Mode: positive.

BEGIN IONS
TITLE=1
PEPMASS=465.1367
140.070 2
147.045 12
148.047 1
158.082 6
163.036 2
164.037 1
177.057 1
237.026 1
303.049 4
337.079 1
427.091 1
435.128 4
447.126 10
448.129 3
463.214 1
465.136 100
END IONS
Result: Likely formula C20H26O11 ([M+Na]+, ion C20H26NaO11+). Eluted at 208 s.

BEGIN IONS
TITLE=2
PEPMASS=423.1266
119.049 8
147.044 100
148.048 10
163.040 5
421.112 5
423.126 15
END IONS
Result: Tentatively Regaloside A, O=C(C=Cc1ccc(O)cc1)OCC(O)COC1OC(CO)C(O)C(O)C1O or a related isomer (C18H24O10, [M+Na]+). Eluted at 208 s.
Structure candidates for C18H24O10 [M+Na]+, most likely first: 0.20 Regaloside A, O=C(C=Cc1ccc(O)cc1)OCC(O)COC1OC(CO)C(O)C(O)C1O | 0.07 Regaloside H, O=C(C=Cc1ccc(O)cc1)OC(CO)COC1OC(CO)C(O)C(O)C1O | 0.06 Regaloside D, O=C(C=Cc1ccc(O)cc1)OCC(CO)OC1OC(CO)C(O)C(O)C1O | 0.67 not listed
Annotated peaks: 119.049 C8H7O+ | 147.044 C9H7O2+ | 163.040 C9H7O3+ | 423.126 precursor

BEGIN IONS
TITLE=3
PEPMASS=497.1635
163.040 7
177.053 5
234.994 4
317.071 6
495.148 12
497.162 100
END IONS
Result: Ion formula C21H30NaO12+; adduct and structure open. This scan alone may not settle the call. Eluted at 212 s.

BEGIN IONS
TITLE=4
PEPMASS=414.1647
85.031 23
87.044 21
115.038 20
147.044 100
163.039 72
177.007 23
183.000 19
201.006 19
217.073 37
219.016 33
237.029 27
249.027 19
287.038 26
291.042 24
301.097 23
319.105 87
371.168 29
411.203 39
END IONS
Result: Fragments with one fitting formula: 87.044 C4H7O2+. No confident formula. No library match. Eluted at 213 s.

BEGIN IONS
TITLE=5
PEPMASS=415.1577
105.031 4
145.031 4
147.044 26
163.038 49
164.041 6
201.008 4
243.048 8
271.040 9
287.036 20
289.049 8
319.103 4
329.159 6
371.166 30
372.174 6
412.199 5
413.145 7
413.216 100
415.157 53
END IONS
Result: Likely formula C17H28O10 ([M+Na]+, ion C17H28NaO10+). This scan alone may not settle the call. Eluted at 214 s.
Structure candidates for C17H28O10 [M+Na]+, most likely first: 0.12 C=CC(C)(C)OC1OC(COC(=O)CC(C)(O)CC(=O)O)C(O)C(O)C1O (in silico) | 0.04 CC(C)=CCOC1OC(COC(=O)CC(C)(O)CC(=O)O)C(O)C(O)C1O (in silico) | 0.84 not listed
Annotated peaks: 147.044 C9H7O2+ | 163.038 C9H7O3+ | 243.048 C8H12NaO7+ | 287.036 C9H12NaO9+ | 319.103 C13H19O9+ | 329.159 C16H25O7+ | 371.166 C16H28NaO8+ | 415.157 precursor

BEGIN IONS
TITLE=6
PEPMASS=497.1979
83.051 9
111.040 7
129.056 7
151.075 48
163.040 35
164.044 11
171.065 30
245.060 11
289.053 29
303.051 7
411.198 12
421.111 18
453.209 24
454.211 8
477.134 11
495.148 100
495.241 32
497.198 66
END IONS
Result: Likely formula C22H34O11 ([M+Na]+, ion C22H34NaO11+). This scan alone may not settle the call. Eluted at 219 s.
Annotated peaks: 151.075 C9H11O2+ | 163.040 C9H7O3+ | 171.065 C8H11O4+ | 245.060 C17H9O2+ | 289.053 C9H14NaO9+ | 411.198 C19H32NaO8+ | 453.209 C21H34NaO9+ | 497.198 precursor

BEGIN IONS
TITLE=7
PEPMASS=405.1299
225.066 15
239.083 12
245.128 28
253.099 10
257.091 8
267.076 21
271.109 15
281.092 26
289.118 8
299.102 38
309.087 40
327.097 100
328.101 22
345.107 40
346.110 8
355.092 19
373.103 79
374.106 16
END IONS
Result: Likely formula C19H20N2O8 ([M+H]+, ion C19H21N2O8+). Eluted at 239 s.
Annotated peaks: 225.066 C13H9N2O2+ | 245.128 C14H17N2O2+ | 257.091 C14H13N2O3+ | 267.076 C15H11N2O3+ | 281.092 C16H13N2O3+ | 289.118 C15H17N2O4+ | 299.102 C16H15N2O4+ | 309.087 C17H13N2O4+ | 327.097 C17H15N2O5+ | 345.107 C17H17N2O6+ | 355.092 C18H15N2O6+ | 373.103 C18H17N2O7+

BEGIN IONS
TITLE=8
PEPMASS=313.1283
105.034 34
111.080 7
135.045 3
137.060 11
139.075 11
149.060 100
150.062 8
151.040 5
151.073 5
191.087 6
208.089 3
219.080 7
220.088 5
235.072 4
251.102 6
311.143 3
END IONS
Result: Likely formula C15H20O7 ([M+H]+, ion C15H21O7+). Eluted at 242 s.
Structure candidates for C15H20O7 [M+H]+, most likely first: 0.19 2-[2-[2-(2-benzoyloxyethoxy)ethoxy]ethoxy]acetic acid, O=C(O)COCCOCCOCCOC(=O)c1ccccc1 | 0.81 not listed
Annotated peaks: 105.034 C7H5O+ | 111.080 C7H11O+ | 137.060 C8H9O2+ | 139.075 C8H11O2+ | 149.060 C9H9O2+ | 151.040 C8H7O3+

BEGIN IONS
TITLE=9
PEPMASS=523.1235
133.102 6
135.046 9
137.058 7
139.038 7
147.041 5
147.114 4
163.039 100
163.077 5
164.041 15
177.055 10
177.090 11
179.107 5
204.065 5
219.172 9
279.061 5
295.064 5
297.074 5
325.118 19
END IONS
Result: Likely formula C27H22O11 ([M+H]+, ion C27H23O11+). This scan alone may not settle the call. Eluted at 242 s.
Annotated peaks: 163.039 C9H7O3+ | 177.055 C10H9O3+ | 177.090 C11H13O2+ | 179.107 C11H15O2+

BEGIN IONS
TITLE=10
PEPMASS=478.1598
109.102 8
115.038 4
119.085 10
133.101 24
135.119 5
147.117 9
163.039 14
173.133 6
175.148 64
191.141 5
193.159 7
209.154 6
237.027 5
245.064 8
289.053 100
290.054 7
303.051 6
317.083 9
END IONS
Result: Fragments with one fitting formula: 173.133 C13H17+, 147.117 C11H15+, 133.101 C10H13+, 119.085 C9H11+, 109.102 C8H13+. No confident formula. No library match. Eluted at 245 s.

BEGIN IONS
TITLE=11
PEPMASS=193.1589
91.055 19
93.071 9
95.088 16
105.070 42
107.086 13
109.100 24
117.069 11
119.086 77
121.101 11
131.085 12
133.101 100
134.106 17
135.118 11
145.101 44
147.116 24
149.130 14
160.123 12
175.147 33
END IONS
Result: Likely formula C13H20O ([M+H]+, ion C13H21O+). Eluted at 246 s.
Annotated peaks: 91.055 C7H7+ | 105.070 C8H9+ | 107.086 C8H11+ | 109.100 C8H13+ | 119.086 C9H11+ | 121.101 C9H13+ | 131.085 C10H11+ | 133.101 C10H13+ | 135.118 C10H15+ | 145.101 C11H13+ | 147.116 C11H15+

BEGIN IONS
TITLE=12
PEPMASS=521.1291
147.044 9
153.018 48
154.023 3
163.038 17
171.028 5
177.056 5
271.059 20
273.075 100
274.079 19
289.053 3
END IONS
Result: Tentatively O=C(O)CC(=O)OCC1OC(Oc2cc(O)c3c(c2)OC(c2ccc(O)cc2)CC3=O)C(O)C(O)C1O or a related isomer (C24H24O13, [M+H]+). Class: Flavonoids. Eluted at 258 s.
Structure candidates for C24H24O13 [M+H]+, most likely first: 0.58 O=C(O)CC(=O)OCC1OC(Oc2cc(O)c3c(c2)OC(c2ccc(O)cc2)CC3=O)C(O)C(O)C1O | 0.06 O=C(O)CC(=O)OCC1OC(OC2=C(c3ccc(O)cc3)OC3C=C(O)C=C(O)C3=C2)C(O)C(O)C1O | 0.36 not listed
Annotated peaks: 147.044 C9H7O2+ | 153.018 C7H5O4+ | 163.038 C9H7O3+ | 177.056 C10H9O3+ | 273.075 C15H13O5+

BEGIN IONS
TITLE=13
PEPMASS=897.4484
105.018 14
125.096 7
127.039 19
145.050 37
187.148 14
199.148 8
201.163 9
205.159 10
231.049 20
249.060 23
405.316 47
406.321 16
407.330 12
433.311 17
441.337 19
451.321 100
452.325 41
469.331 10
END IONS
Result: Ion formula probably C45H69O18+. Eluted at 260 s.
Annotated peaks: 105.018 C3H5O4+ | 125.096 C8H13O+ | 127.039 C6H7O3+ | 145.050 C6H9O4+ | 187.148 C14H19+ | 199.148 C15H19+ | 201.163 C15H21+ | 205.159 C14H21O+ | 231.049 C9H11O7+ | 249.060 C9H13O8+ | 405.316 C29H41O+ | 407.330 C29H43O+ | 433.311 C30H41O2+ | 441.337 C29H45O3+ | 451.321 C30H43O3+ | 469.331 C30H45O4+

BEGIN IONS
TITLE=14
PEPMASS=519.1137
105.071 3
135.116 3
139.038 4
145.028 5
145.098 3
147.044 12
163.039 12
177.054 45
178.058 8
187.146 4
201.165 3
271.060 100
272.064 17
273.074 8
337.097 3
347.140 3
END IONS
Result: Tentatively O=C(O)CC(=O)OCC1OC(Oc2cc(O)c3c(=O)cc(-c4ccc(O)cc4)oc3c2)C(O)C(O)C1O or a related isomer (C24H22O13, [M+H]+). Eluted at 264 s.
Annotated peaks: 145.028 C9H5O2+ | 147.044 C9H7O2+ | 163.039 C9H7O3+ | 177.054 C10H9O3+ | 271.060 C15H11O5+

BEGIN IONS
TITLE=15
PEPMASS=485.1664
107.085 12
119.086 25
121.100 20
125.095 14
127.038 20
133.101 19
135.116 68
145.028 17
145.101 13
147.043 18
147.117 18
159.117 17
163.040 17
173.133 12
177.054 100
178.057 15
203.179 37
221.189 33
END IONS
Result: Ion formula probably C22H29O12+. Eluted at 266 s.
Structure candidates for C22H28O12 [M+H]+, most likely first: 0.19 Cc1cc(=O)oc2cc(OC3OC(COC4OC(C)C(O)C(O)C4O)C(O)C(O)C3O)ccc12 | 0.08 Cc1cc(=O)oc2cc(OC3OC(CO)C(O)C(O)C3OC3OC(C)C(O)C(O)C3O)ccc12 | 0.07 Cc1cc(=O)oc2cc(OC3OC(CO)C(OC4OC(C)C(O)C(O)C4O)C(O)C3O)ccc12 | 0.66 not listed
Annotated peaks: 107.085 C8H11+ | 119.086 C9H11+ | 121.100 C9H13+ | 125.095 C8H13O+ | 127.038 C6H7O3+ | 133.101 C10H13+ | 135.116 C10H15+ | 145.028 C9H5O2+ | 145.101 C11H13+ | 147.043 C9H7O2+ | 147.117 C11H15+ | 159.117 C12H15+ | 163.040 C9H7O3+ | 177.054 C10H9O3+ | 203.179 C15H23+

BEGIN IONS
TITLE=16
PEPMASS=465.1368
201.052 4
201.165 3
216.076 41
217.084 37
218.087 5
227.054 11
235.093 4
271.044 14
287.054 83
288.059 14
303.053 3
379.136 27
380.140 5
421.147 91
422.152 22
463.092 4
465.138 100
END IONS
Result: Ion formula probably C20H26NaO11+. This scan alone may not settle the call. Eluted at 267 s.
Annotated peaks: 201.052 C10H10NaO3+ | 216.076 C11H13NaO3+• | 217.084 C11H14NaO3+ | 227.054 C8H12NaO6+ | 235.093 C11H16NaO4+ | 271.044 C9H12NaO8+ | 379.136 C17H24NaO8+ | 421.147 C19H26NaO9+ | 465.138 precursor

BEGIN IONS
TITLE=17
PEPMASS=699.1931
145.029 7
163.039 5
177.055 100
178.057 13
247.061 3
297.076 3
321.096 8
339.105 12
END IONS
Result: Ion formula probably C34H35O16+. Eluted at 272 s.
Annotated peaks: 145.029 C9H5O2+ | 163.039 C9H7O3+ | 177.055 C10H9O3+ | 321.096 C16H17O7+

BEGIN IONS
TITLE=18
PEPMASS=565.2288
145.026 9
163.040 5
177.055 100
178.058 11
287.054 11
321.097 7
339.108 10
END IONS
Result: Likely formula C28H36O12 ([M+H]+, ion C28H37O12+). Eluted at 272 s.
Structure candidates for C28H36O12 [M+H]+, most likely first: 0.48 COc1cc(C=CC(=O)OCC2OC(OCCC=CCC3C(=O)CCC3CC(=O)O)C(O)C(O)C2O)ccc1O | 0.52 not listed
Annotated peaks: 163.040 C9H7O3+ | 177.055 C10H9O3+ | 287.054 C15H11O6+ | 321.097 C16H17O7+ | 339.108 C16H19O8+

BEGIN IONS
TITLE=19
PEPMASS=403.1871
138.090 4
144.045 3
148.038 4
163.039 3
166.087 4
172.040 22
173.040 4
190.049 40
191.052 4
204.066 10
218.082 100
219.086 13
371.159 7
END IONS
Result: Likely formula C21H26N2O6 ([M+H]+, ion C21H27N2O6+). Eluted at 276 s.
Annotated peaks: 138.090 C8H12NO+ | 148.038 C8H6NO2+ | 166.087 C9H12NO2+ | 172.040 C10H6NO2+ | 190.049 C10H8NO3+ | 204.066 C11H10NO3+ | 218.082 C12H12NO3+ | 371.159 C20H23N2O5+

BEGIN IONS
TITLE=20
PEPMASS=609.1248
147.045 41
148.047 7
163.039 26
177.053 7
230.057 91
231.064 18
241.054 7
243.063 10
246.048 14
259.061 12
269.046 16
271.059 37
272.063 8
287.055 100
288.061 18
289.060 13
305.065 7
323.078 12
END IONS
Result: Ion formula probably C30H25O14+. Eluted at 292 s.
Annotated peaks: 147.045 C9H7O2+ | 163.039 C9H7O3+ | 230.057 C13H10O4+• | 259.061 C14H11O5+ | 287.055 C15H11O6+ | 305.065 C15H13O7+

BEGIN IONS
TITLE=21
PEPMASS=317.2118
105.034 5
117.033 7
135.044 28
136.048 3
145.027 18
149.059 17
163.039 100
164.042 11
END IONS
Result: Likely formula C20H28O3 ([M+H]+, ion C20H29O3+). Eluted at 300 s.
Structure candidates for C20H30O4 [M+H-H2O]+, most likely first: 0.13 undecyl (E)-3-(3,4-dihydroxyphenyl)prop-2-enoate, CCCCCCCCCCCOC(=O)C=Cc1ccc(O)c(O)c1 | 0.87 not listed
Annotated peaks: 105.034 C7H5O+ | 117.033 C8H5O+ | 135.044 C8H7O2+ | 145.027 C9H5O2+ | 149.059 C9H9O2+ | 163.039 C9H7O3+

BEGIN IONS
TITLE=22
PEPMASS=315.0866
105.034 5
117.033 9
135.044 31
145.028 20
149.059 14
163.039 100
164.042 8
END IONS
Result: Likely formula C17H14O6 ([M+H]+, ion C17H15O6+). Eluted at 301 s.
Structure candidates for C17H14O6 [M+H]+, most likely first: 0.27 3,4-Dihydroxycinnamoyl-(Z)-2-(3,4-dihydroxyphenyl)ethenol, O=C(C=Cc1ccc(O)c(O)c1)OC=Cc1ccc(O)c(O)c1 | 0.06 O=C(C=Cc1ccc(O)c(O)c1)Cc1ccc(O)cc1C(=O)O | 0.04 O=C(C=Cc1ccc(O)c(O)c1)OC=Cc1cc(O)cc(O)c1 | 0.63 not listed
Annotated peaks: 105.034 C7H5O+ | 117.033 C8H5O+ | 135.044 C8H7O2+ | 145.028 C9H5O2+ | 149.059 C9H9O2+ | 163.039 C9H7O3+

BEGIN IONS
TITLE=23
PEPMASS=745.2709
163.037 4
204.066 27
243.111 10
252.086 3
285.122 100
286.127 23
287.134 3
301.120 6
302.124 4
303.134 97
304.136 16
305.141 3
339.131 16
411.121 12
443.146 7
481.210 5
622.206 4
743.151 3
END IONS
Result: Likely formula C38H40N4O12 ([M+H]+, ion C38H41N4O12+). Class: Tetrapyrroles and derivatives. Eluted at 305 s.
Structure candidates for C38H40N4O12 [M+H]+, most likely first: 0.19 COC(=O)C1C(=O)c2c([nH]c(Cc3[nH]c(C=O)c(C)c3CCOC(=O)CC(=O)O)c2C)C1c1[nH]c(C=C2NC(=O)C(C3CO3)=C2C)c(C)c1CCC(=O)O (in silico) | 0.81 not listed
Annotated peaks: 204.066 C11H10NO3+ | 243.111 C11H17NO5+• | 285.122 C16H17N2O3+ | 303.134 C16H19N2O4+ | 339.131 C14H19N4O6+ | 443.146 C22H23N2O8+ | 481.210 C30H29N2O4+

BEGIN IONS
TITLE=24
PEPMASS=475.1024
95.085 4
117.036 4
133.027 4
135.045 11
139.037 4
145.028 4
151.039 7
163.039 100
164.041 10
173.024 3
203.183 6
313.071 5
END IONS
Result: Likely formula C26H18O9 ([M+H]+, ion C26H19O9+). Eluted at 319 s.
Annotated peaks: 145.028 C9H5O2+ | 151.039 C8H7O3+ | 163.039 C9H7O3+ | 313.071 C17H13O6+

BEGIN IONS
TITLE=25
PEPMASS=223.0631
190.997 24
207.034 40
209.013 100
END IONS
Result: Likely iron adduct ion: FeC7H19O4+. Eluted at 331 s.

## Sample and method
Source given for the study: food metagenome
Acquired on: maXis
Extract: ethanol-water (19:1)
Method: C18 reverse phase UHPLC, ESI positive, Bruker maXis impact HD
Material: Sage
Food category: food_source_plant
Setting: solid material, frozen
Title: GFOP - Food - Beverage - Data set 1
Accession: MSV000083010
